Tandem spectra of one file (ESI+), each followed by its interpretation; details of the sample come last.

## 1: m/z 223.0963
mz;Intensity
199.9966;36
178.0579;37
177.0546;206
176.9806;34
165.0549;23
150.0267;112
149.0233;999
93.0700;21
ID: Unassigned. tR 9.1 min.

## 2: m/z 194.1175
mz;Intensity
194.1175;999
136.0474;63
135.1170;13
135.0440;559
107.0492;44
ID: Unassigned. tR 9.1 min.

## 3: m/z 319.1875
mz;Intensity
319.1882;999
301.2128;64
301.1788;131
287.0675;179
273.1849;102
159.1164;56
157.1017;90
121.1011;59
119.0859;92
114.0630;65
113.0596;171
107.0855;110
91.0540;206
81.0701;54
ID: Low-mass fragments fit 121.1011 C9H13+, 119.0859 C9H11+, 107.0855 C8H11+, 91.0540 C7H7+, 81.0701 C6H9+. tR 9.2 min.

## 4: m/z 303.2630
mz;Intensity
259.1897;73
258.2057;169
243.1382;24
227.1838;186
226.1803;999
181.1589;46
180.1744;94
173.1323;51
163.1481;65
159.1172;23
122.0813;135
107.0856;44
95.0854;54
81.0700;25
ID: Low-mass fragments fit 122.0813 C4H12NO3+, 95.0854 C7H11+. tR 9.2 min.

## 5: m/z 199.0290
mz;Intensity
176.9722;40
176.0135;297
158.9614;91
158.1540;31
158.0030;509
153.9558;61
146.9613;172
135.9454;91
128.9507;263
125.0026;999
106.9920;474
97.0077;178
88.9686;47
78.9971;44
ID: Probably not a sample metabolite as such: iron adduct ion, FeC7H13NO2+. A better scan would help confirm this. tR 9.2 min.

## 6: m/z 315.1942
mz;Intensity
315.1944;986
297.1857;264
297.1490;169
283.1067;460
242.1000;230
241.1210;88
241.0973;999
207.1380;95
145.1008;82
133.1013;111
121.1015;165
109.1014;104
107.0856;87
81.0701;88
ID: Low-mass fragments fit 145.1008 C11H13+, 133.1013 C10H13+, 121.1015 C9H13+, 109.1014 C8H13+, 107.0856 C8H11+, 81.0701 C6H9+. tR 9.2 min.

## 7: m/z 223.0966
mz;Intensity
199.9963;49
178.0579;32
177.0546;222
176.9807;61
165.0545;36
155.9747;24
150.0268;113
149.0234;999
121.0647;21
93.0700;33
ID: Unknown. tR 9.2 min.

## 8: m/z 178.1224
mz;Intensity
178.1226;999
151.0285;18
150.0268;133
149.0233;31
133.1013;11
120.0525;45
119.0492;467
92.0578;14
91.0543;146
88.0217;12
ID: Low-mass fragments fit 91.0543 C7H7+. tR 9.2 min.

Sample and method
Source given for the study: environmental samples
Instrument: Q Exactive
Preparation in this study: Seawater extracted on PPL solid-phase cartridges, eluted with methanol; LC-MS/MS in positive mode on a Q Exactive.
Material: seawater dissolved organic matter
Method: positive mode
Extract: PPL solid-phase extraction
Title: Marine DOM Hawaii K-Bay Survey
Accession: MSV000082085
